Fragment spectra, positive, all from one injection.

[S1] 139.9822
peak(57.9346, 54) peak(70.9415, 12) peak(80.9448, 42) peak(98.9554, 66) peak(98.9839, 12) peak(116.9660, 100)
Likely inorganic or metal-containing ion. Estimated probability 0.80. Observed at 75 s.

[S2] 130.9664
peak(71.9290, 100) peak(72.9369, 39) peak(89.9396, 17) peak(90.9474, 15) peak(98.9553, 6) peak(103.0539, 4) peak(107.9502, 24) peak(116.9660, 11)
Likely inorganic or metal-containing ion. Estimated probability 0.80. Observed at 75 s.

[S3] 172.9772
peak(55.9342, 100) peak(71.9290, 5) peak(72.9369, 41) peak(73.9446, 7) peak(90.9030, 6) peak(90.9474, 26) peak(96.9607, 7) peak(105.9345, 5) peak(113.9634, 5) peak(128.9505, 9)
Likely inorganic or metal-containing ion. Estimated probability 0.80. Observed at 75 s.

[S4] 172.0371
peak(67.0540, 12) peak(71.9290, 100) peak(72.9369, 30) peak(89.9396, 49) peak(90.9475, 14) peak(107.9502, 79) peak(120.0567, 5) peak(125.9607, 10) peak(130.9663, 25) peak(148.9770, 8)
Composition C8H7NNaO2+; not identified further. This ion alone may not settle the call. Much of the strong signal is not assigned to this ion. Observed at 76 s.

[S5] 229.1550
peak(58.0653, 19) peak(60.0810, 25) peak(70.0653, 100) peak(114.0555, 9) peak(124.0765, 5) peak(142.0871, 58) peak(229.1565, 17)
[M]+ of C11H21N2O3; best candidate, uncertain: Tmap, CC(C(=O)N1CCCC1C(=O)[O-])[N+](C)(C)C. Likely class: Carboxylic acids and derivatives. Estimated probability 0.70. Observed at 77 s.
Fragment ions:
m/z 58.0653 C3H8N+
m/z 60.0810 C3H10N+
m/z 70.0653 C4H8N+
m/z 114.0555 C5H8NO2+
m/z 229.1565 C11H21N2O3+ (precursor)
Ranked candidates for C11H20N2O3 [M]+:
Tmap, CC(C(=O)N1CCCC1C(=O)[O-])[N+](C)(C)C: 70%
not listed: 30%

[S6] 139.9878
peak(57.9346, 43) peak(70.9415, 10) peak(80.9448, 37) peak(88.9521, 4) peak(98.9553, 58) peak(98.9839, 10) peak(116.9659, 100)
Likely inorganic or metal-containing ion. Estimated probability 0.80. Observed at 77 s.

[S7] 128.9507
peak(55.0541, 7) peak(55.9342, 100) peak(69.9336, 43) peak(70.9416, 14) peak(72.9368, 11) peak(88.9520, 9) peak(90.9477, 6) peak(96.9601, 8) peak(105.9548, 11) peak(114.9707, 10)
Likely inorganic or metal-containing ion. Estimated probability 0.80. Observed at 77 s.

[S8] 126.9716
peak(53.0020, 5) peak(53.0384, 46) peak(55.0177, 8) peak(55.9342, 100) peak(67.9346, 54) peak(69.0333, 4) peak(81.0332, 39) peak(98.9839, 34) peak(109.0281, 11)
Likely iron adduct ion: FeC3H5NO+. Estimated probability 0.97. Observed at 78 s.

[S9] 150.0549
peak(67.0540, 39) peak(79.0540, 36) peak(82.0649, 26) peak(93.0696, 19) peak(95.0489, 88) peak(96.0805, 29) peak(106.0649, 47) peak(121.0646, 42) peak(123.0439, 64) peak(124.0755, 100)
Composition C8H8NO2+; not identified further. Estimated probability 1.00. Observed at 78 s.
Fragment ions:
m/z 67.0540 C5H7+ loss of C3HNO2
m/z 79.0540 C6H7+ loss of C2HNO2
m/z 95.0489 C6H7O+ loss of C2HNO
m/z 106.0649 C7H8N+ loss of CO2
m/z 123.0439 C7H7O2+ loss of HCN

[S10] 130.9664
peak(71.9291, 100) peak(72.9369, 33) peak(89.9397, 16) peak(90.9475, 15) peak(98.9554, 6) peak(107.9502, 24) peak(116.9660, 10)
Likely inorganic or metal-containing ion. Estimated probability 0.80. Observed at 78 s.

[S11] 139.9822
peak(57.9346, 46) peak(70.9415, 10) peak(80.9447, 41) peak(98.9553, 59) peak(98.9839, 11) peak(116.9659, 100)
Likely inorganic or metal-containing ion. Estimated probability 0.80. Observed at 78 s.

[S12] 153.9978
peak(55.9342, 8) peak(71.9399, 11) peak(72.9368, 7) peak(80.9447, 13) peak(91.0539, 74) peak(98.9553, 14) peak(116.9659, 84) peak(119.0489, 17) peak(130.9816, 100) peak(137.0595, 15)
Likely inorganic or metal-containing ion. Estimated probability 0.80. Observed at 78 s.

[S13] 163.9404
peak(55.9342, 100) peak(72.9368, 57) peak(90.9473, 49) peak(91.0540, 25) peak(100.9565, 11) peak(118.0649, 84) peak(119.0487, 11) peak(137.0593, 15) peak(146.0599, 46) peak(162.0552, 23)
Likely iron adduct ion: FeC2H4O5+. A better scan would help confirm this. Estimated probability 0.85. Observed at 79 s.

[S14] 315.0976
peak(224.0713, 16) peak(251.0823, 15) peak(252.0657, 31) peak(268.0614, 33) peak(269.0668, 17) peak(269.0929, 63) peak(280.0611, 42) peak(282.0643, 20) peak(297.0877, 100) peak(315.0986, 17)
C16H15N2O5+; most likely C16H14N2O5 as [M+H]+. No structure assigned. Observed at 79 s.

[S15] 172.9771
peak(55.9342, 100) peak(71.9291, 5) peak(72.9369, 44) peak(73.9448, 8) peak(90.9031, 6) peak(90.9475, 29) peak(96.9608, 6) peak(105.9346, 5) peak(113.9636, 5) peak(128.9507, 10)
Likely inorganic or metal-containing ion. Estimated probability 0.80. Observed at 79 s.

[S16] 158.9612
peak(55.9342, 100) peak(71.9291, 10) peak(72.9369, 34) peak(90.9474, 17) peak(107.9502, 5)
Likely inorganic or metal-containing ion. Estimated probability 0.80. Observed at 80 s.

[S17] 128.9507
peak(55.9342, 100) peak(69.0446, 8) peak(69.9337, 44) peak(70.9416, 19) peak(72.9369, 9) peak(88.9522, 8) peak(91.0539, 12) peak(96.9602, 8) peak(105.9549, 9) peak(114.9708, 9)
Likely inorganic or metal-containing ion. Estimated probability 0.80. Observed at 80 s.

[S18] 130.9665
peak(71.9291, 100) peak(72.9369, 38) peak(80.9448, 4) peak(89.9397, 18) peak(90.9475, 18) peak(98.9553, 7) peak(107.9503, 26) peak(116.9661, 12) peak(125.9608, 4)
Likely inorganic or metal-containing ion. Estimated probability 0.80. Observed at 81 s.

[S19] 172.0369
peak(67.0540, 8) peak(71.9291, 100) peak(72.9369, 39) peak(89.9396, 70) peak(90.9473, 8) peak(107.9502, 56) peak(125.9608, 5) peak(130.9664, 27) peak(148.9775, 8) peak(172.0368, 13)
Composition C8H7NNaO2+; not identified further. This ion alone may not settle the call. Much of the strong signal is not assigned to this ion. Observed at 82 s.

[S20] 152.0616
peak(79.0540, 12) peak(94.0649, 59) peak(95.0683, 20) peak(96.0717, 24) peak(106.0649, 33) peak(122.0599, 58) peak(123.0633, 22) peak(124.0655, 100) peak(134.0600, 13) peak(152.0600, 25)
Composition C8H8NO2+; not identified further. What was isolated is the M+2 isotope of that ion. Observed at 83 s.

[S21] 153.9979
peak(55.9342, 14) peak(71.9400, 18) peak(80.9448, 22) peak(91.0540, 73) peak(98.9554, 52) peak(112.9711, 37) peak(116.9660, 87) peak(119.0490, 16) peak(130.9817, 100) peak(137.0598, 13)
Likely inorganic or metal-containing ion. Estimated probability 0.80. Observed at 84 s.

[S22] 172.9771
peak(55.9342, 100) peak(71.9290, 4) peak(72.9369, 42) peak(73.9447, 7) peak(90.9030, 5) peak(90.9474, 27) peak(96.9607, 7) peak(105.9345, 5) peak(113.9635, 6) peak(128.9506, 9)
Likely inorganic or metal-containing ion. Estimated probability 0.80. Observed at 84 s.

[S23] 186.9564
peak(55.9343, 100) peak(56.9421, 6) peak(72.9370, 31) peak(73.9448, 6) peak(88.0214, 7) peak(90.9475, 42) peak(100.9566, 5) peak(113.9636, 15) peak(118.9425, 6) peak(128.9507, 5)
Likely inorganic or metal-containing ion. Estimated probability 0.80. Observed at 85 s.

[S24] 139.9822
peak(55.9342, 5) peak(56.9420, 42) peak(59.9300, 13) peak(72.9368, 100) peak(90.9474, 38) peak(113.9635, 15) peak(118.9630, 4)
Likely inorganic or metal-containing ion. Estimated probability 0.80. Observed at 86 s.

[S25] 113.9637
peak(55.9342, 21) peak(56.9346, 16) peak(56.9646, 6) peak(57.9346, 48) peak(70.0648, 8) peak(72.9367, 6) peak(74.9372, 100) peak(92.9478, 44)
Likely inorganic or metal-containing ion. Estimated probability 0.80. Observed at 86 s.

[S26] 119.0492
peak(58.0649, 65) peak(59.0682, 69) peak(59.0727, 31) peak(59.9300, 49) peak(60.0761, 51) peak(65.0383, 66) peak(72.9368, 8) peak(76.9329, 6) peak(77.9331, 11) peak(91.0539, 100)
Composition C8H7O+; not identified further. Possibly formed in the source. Much of the strong signal is not assigned to this ion. Observed at 87 s.

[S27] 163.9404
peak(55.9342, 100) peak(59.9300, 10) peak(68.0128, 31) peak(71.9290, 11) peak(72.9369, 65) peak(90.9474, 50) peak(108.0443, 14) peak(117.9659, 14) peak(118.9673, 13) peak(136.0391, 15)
Likely iron adduct ion: FeC2H4O5+. Estimated probability 0.79. Observed at 87 s.

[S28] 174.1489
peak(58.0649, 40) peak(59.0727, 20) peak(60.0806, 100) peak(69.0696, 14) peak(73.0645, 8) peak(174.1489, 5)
C9H20NO2+; most likely C9H19NO2 as [M+H]+. No structure assigned. Likely class: Carboxylic acids and derivatives. Estimated probability 0.72. Observed at 87 s.
Fragment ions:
m/z 58.0649 C3H8N+
m/z 60.0806 C3H10N+
m/z 69.0696 C5H9+
m/z 73.0645 C4H9O+
m/z 174.1489 C9H20NO2+ (precursor)
Ranked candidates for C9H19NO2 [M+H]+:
3-methyl-2-(trimethylammonio)pentanoate, CCC(C)C(C(=O)[O-])[N+](C)(C)C: 18%
[(1S)-1-carboxy-3-methylbutyl]-trimethylazanium, CC(C)CC(C(=O)[O-])[N+](C)(C)C: 11%
not listed: 71%

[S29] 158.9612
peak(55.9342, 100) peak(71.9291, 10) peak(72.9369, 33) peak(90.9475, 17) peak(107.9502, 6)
Likely inorganic or metal-containing ion. Estimated probability 0.80. Observed at 87 s.

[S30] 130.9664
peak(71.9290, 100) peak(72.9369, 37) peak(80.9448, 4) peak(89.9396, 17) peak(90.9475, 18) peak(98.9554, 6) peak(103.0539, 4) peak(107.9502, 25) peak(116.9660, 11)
Likely inorganic or metal-containing ion. Estimated probability 0.80. Observed at 88 s.

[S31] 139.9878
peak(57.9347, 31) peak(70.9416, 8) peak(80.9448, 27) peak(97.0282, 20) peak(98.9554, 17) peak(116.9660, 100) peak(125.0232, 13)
Likely inorganic or metal-containing ion. Estimated probability 0.80. Observed at 88 s.

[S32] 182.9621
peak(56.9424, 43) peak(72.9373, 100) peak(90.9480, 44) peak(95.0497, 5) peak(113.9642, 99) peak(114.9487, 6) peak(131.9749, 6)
Likely inorganic or metal-containing ion. Estimated probability 0.80. Observed at 89 s.

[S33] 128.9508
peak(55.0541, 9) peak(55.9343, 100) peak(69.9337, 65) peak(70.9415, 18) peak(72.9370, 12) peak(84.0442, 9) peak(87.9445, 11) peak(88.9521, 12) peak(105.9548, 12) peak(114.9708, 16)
Likely inorganic or metal-containing ion. Estimated probability 0.80. Observed at 89 s.

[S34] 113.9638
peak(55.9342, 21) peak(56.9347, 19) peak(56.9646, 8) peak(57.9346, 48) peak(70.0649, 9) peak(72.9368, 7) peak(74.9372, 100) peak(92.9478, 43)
Likely inorganic or metal-containing ion. Estimated probability 0.80. Observed at 90 s.

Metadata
Species: Piper
MS platform: Orbitrap ID-X
Preparation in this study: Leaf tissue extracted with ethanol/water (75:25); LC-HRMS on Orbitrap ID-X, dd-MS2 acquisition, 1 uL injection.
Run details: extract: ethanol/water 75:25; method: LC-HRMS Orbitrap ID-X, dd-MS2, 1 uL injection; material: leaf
Dataset: Piper Plants LC-HRMS Screening
